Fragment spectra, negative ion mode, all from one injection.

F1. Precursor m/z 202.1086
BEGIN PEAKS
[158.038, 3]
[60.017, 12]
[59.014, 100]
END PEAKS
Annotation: Likely Acetylcarnitine, CC(=O)OC(CC(=O)O)C[N+](C)(C)C or a close isomer (C9H17NO4, [M-H]-). Estimated probability 0.84. The spectrum may be mixed. It comes off at 2.1 min. Energy setting: 50.
Candidates for C9H18NO4 [M-H]-, with the chance of each: Acetylcarnitine, CC(=O)OC(CC(=O)O)C[N+](C)(C)C 0.40; none of these 0.60

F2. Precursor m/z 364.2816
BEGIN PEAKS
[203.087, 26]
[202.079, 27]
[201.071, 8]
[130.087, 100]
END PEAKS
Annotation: Small ions: 130.087 C6H12NO2-. Formula candidates: C17H38N3O5- (score 0.31, explains 37%). It comes off at 2.1 min. Energy setting: 40.

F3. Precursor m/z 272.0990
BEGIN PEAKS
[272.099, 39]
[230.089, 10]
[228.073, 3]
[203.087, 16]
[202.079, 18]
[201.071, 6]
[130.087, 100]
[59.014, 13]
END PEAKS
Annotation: Small ions: 59.014 C2H3O2-. Formula candidates: C8H18NO9- (score 0.29, explains 65%). It comes off at 2.1 min. Energy setting: 40.

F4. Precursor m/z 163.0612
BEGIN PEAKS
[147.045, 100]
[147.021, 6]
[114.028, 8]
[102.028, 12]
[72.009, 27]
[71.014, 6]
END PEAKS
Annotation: The ion is C6H11O5-. Some main peaks are unassigned, so the spectrum may be mixed. It comes off at 2.2 min. Energy setting: 10.

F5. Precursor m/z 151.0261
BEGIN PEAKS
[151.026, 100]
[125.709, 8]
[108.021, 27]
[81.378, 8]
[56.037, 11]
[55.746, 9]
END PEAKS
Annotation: Neutral losses: HNCO to 108.021. The ion is C5H3N4O2-. This scan alone may not settle the call. It comes off at 2.2 min. Energy setting: 30.

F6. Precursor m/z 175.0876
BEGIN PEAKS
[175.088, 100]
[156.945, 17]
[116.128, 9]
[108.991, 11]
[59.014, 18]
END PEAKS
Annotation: Ion formula probably C10H11N2O-. The spectrum may be mixed. It comes off at 2.2 min. Energy setting: 30.

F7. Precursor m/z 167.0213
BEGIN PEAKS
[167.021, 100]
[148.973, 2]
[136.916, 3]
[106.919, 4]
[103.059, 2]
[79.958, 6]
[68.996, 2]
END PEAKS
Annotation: The ion is C4H8NO4S-. The selected precursor is its M+1 isotope peak. It comes off at 2.2 min. Energy setting: 20.

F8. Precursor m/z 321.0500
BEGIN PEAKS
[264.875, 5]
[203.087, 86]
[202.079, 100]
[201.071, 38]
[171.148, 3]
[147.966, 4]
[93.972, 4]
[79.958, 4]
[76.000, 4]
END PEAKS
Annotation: Formula candidates: C17H12ClF2O2- (score 0.48, explains 68%). The spectrum may be mixed. It comes off at 2.3 min. Energy setting: 70.

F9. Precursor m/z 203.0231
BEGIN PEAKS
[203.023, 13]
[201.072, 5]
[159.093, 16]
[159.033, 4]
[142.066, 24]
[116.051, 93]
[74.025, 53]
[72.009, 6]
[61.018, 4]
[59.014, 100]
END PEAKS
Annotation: Small ions: 74.025 C2H4NO2-, 72.009 C2H2NO2-, 59.014 C2H3O2-. Possible markers: 74.025 (glycinate). The spectrum may be mixed. It comes off at 2.3 min. Energy setting: 40.

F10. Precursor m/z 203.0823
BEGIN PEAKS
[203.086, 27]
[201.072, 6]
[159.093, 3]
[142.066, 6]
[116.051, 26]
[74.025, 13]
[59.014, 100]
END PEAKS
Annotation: Ion formula probably C11H11N2O2-. The call may need more than this one scan. Estimated probability 0.59. The spectrum may be mixed. It comes off at 2.3 min. Energy setting: 60.
Candidates for C11H12N2O2 [M-H]-, with the chance of each: Tryptophan, NC(Cc1c[nH]c2ccccc12)C(=O)O 0.45; none of these 0.55

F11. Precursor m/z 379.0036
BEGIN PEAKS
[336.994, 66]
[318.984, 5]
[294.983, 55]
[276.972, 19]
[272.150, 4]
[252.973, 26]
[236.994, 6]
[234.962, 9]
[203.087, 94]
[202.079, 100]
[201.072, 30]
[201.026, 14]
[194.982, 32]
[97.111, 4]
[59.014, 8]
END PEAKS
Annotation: Neutral losses: C2H2O to 336.994. Small ions: 59.014 C2H3O2-. Formula candidates: C17H12ClO6S- (score 0.14, explains 69%). It comes off at 2.4 min. Energy setting: 40.

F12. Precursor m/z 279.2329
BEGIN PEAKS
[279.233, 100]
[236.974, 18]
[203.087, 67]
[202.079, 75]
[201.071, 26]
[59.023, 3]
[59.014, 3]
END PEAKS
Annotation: Ion formula probably C18H31O2-. Some main peaks are unassigned, so the spectrum may be mixed. It comes off at 2.4 min. Energy setting: 40.

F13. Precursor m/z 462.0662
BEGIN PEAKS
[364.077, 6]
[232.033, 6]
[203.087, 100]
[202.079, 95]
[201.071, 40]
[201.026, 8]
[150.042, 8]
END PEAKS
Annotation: Probably not a sample metabolite as such: copper adduct ion, CuC14H25NO12-. Estimated probability 0.53. It comes off at 2.5 min. Energy setting: 50.

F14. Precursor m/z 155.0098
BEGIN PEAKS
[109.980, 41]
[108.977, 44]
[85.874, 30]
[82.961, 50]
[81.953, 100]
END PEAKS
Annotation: Likely inorganic or metal-containing ion. Estimated probability 0.80. It comes off at 2.5 min. Energy setting: 30.

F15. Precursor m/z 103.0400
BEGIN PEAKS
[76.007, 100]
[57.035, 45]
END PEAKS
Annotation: Neutral losses: CH2O2 to 57.035. The ion is C4H7O3-. This ion alone may not settle the call. It comes off at 2.5 min. Energy setting: 40.

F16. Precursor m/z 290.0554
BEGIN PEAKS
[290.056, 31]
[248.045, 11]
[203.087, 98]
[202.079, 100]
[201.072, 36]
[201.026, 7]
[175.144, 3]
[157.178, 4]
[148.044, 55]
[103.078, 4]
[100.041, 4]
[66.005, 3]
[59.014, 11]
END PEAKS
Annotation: Neutral losses: C2H2O to 248.045. Small ions: 59.014 C2H3O2-. It comes off at 2.6 min. Energy setting: 40.

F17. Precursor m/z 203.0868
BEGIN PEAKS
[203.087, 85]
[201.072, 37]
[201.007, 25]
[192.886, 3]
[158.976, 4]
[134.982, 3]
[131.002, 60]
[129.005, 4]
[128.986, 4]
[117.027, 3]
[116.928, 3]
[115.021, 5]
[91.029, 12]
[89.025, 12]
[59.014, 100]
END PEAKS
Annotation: Small ions: 59.014 C2H3O2-. It comes off at 2.6 min. Energy setting: 40.

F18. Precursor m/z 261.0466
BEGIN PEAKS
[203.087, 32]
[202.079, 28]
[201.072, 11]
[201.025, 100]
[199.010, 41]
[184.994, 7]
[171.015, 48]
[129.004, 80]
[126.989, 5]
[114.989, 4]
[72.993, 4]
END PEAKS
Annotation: Neutral losses: C2H4O2 to 201.025, C5H8O4 to 129.004. It comes off at 2.6 min. Energy setting: 40.

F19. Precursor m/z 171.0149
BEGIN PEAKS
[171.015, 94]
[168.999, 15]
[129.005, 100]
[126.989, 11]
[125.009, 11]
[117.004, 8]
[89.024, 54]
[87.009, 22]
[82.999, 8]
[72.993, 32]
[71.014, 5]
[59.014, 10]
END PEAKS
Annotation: Neutral losses: C2H2O to 129.005, CH2O2 to 125.009. It comes off at 2.6 min. Energy setting: 40.

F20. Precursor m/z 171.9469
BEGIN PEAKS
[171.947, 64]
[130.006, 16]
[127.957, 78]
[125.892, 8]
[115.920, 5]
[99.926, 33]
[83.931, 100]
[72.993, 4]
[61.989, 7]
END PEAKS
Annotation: Likely inorganic or metal-containing ion. Estimated probability 0.80. It comes off at 2.7 min. Energy setting: 40.

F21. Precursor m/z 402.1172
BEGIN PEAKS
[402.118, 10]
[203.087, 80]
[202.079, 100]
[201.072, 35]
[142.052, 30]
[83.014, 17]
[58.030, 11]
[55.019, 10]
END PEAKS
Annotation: Small ions: 142.052 C6H8NO3-, 83.014 C4H3O2-, 58.030 C2H4NO-. Formula candidates: C13H25NO11P- (score 0.33, explains 100%); C21H21FNO4S- (score 0.10, explains 100%). It comes off at 2.7 min. Energy setting: 40.

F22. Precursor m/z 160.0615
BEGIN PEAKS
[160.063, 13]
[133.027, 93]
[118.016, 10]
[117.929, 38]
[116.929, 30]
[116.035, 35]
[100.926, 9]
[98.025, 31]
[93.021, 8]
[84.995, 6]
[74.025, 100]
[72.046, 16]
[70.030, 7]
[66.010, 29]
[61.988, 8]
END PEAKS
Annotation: Main product ions: 116.035 C4H6NO3-, 98.025 C4H4NO2-, 74.025 C2H4NO2-, 72.046 C3H6NO-, 70.030 C3H4NO-. The ion is C6H10NO4-. It comes off at 2.8 min. Energy setting: 40.

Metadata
MS platform: Thermo Orbitrap Exploris 120
Sample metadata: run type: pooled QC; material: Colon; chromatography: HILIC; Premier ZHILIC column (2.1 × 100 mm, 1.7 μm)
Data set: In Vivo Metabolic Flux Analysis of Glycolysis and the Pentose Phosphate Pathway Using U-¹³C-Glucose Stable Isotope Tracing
